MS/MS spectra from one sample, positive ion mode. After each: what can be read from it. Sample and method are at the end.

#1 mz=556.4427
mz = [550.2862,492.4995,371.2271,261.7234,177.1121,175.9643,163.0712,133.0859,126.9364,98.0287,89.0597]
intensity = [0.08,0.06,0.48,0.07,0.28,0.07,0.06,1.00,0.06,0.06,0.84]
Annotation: [M+NH4]+ of C28H58O9; probably Octaethylene glycol monododecyl ether, CCCCCCCCCCCCOCCOCCOCCOCCOCCOCCOCCOCCO or a near isomer. Class: Organooxygen compounds.
Peak formulas, by exact mass: 89.0597 C4H9O2+; 133.0859 C6H13O3+; 177.1121 C8H17O4+; 371.2271 C16H35O9+
Structure candidates for C28H58O9 [M+NH4]+, most likely first: Octaethylene glycol monododecyl ether, CCCCCCCCCCCCOCCOCCOCCOCCOCCOCCOCCOCCO (0.74); something else (0.26)

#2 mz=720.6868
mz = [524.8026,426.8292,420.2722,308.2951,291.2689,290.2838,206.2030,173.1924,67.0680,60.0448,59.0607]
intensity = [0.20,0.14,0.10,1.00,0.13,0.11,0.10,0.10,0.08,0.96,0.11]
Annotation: Tentatively the lipid Cer 46:2;O3 (C46H89NO4, [M+H]+).
Peak formulas, by exact mass: 60.0448 C2H6NO+; 290.2838 C20H36N+; 291.2689 C20H35O+; 308.2951 C20H38NO+

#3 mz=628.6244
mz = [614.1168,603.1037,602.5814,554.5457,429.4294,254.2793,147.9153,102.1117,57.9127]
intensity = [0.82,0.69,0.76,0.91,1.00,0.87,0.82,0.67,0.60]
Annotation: Ion formula probably C39H82NO4+.

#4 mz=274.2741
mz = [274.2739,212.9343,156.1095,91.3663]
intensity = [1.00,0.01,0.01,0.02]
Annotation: Ion formula C16H36NO2+; adduct and structure open. This scan alone may not settle the call.

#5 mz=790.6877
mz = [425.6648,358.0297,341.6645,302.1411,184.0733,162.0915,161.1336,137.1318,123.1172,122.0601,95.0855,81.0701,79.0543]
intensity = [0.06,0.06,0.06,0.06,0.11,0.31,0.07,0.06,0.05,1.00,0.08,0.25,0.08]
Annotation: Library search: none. Formula: undetermined. Small ions: 137.1318 C10H17+, 123.1172 C9H15+, 122.0601 C7H8NO+, 95.0855 C7H11+, 81.0701 C6H9+, 79.0543 C6H7+.

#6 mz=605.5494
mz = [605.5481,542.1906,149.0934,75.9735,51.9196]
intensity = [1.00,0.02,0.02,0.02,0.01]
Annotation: Ion formula C37H74NaO4+; adduct and structure open. Another ion of the same compound would help confirm this.

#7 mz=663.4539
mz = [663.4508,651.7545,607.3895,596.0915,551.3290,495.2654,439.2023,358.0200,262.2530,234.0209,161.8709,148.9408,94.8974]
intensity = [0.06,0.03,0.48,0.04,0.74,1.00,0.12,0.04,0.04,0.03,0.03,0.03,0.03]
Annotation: Likely Tris(2,4-di-tert-butylphenyl)phosphate, CC(C)(C)c1ccc(OP(=O)(Oc2ccc(C(C)(C)C)cc2C(C)(C)C)Oc2ccc(C(C)(C)C)cc2C(C)(C)C)c(C(C)(C)C)c1 (C42H63O4P, [M+H]+). Class: Organic phosphoric acids and derivatives.
Peak formulas, by exact mass: 439.2023 C26H32O4P+; 495.2654 C30H40O4P+; 551.3290 C34H48O4P+; 607.3895 C38H56O4P+ loss of C4H8; 663.4508 precursor
Structure candidates for C42H63O4P [M+H]+, most likely first: Tris(2,4-di-tert-butylphenyl)phosphate, CC(C)(C)c1ccc(OP(=O)(Oc2ccc(C(C)(C)C)cc2C(C)(C)C)Oc2ccc(C(C)(C)C)cc2C(C)(C)C)c(C(C)(C)C)c1 (0.79); tris(3,5-ditert-butylphenyl) phosphate, CC(C)(C)c1cc(OP(=O)(Oc2cc(C(C)(C)C)cc(C(C)(C)C)c2)Oc2cc(C(C)(C)C)cc(C(C)(C)C)c2)cc(C(C)(C)C)c1 (0.04); something else (0.17)

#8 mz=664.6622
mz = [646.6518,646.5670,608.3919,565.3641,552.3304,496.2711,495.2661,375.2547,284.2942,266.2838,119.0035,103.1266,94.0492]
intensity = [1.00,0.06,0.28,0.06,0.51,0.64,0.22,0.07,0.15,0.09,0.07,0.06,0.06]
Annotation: C43H86NO3+; most likely C43H85NO3 as [M+H]+. No structure assigned. Some main peaks are unassigned, so the spectrum may be mixed.

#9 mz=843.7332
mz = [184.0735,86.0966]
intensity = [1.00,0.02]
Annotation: Likely the lipid SM 44:1;O2 (C49H99N2O6P, [M+H]+).
Peak formulas, by exact mass: 184.0735 C5H15NO4P+

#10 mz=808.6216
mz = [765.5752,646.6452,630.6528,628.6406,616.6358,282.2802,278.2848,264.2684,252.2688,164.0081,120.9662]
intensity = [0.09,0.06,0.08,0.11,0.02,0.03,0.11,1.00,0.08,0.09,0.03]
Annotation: Likely the lipid PE O-40:2 (C45H88NO7P, [M+Na]+). Another ion of the same compound would help confirm this.
Peak formulas, by exact mass: 164.0081 C2H8NNaO4P+; 252.2688 C17H34N+; 264.2684 C18H34N+; 278.2848 C19H36N+; 628.6406 C43H82NO+; 646.6452 C41H85NNaO2+; 765.5752 C43H83NaO7P+ loss of C2H5N

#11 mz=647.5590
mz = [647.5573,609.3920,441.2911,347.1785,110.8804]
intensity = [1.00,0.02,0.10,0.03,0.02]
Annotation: Ion formula C39H76NaO5+; adduct and structure open. Another ion of the same compound would help confirm this.

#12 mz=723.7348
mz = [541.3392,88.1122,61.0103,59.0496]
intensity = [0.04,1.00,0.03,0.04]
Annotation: Tentatively the lipid Cer 46:1;O2 (C46H91NO3, [M+NH4]+).
Peak formulas, by exact mass: 59.0496 C3H7O+; 88.1122 C5H14N+

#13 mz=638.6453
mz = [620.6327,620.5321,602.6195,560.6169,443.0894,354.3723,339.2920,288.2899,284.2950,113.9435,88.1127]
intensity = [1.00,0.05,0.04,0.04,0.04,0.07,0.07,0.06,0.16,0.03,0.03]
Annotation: Likely the lipid Cer 41:0;O2 (C41H83NO3, [M+H]+).
Peak formulas, by exact mass: 284.2950 C18H38NO+; 288.2899 C17H38NO2+; 354.3723 C23H48NO+; 620.6327 C41H82NO2+ loss of H2O

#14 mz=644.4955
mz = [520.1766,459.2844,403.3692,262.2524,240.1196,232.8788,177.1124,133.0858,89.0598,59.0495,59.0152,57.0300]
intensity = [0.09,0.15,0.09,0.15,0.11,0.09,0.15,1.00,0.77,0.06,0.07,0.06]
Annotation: C32H70NO11+; most likely C32H66O11 as [M+NH4]+. No structure assigned. Class: Organooxygen compounds.
Peak formulas, by exact mass: 59.0495 C3H7O+; 89.0598 C4H9O2+; 133.0858 C6H13O3+; 177.1124 C8H17O4+; 262.2524 C18H32N+
Structure candidates for C32H66O11 [M+NH4]+, most likely first: CCCCCCCCCCCCOCCOCCOCCOCCOCCOCCOCCOCCOCCOCCO (0.37); CC(C)CC(C)CC(CC(C)C)OCCOCCOCCOCCOCCOCCOCCOCCOCCOCCO (0.06); CCCCCCCCCCC(C)OCCOCCOCCOCCOCCOCCOCCOCCOCCOCCO (in silico) (0.04); something else (0.53)

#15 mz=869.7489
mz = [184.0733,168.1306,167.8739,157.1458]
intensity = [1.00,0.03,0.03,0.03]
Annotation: Likely the lipid SM 46:2;O2 (C51H101N2O6P, [M+H]+).
Peak formulas, by exact mass: 184.0733 C5H15NO4P+

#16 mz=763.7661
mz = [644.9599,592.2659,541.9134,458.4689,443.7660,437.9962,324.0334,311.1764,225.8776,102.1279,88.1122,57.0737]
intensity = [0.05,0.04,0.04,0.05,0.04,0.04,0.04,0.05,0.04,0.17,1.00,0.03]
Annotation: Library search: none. Formula: undetermined. Small ions: 102.1279 C6H16N+, 88.1122 C5H14N+.

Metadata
Organism: Homo sapiens
Acquired on: Thermo Q Exactive Orbitrap
Strain: 22Rv1
Extract: butanol-methanol 1:1
Genotype: THEM6 knockout 1 (CRISPR)
Material: prostate cancer cells
This injection: chromatography: Reversed phase; Acquity CSH C18 (100 x 2.1mm, 1.7um); condition: 22rv1_T6_KO1
Dataset: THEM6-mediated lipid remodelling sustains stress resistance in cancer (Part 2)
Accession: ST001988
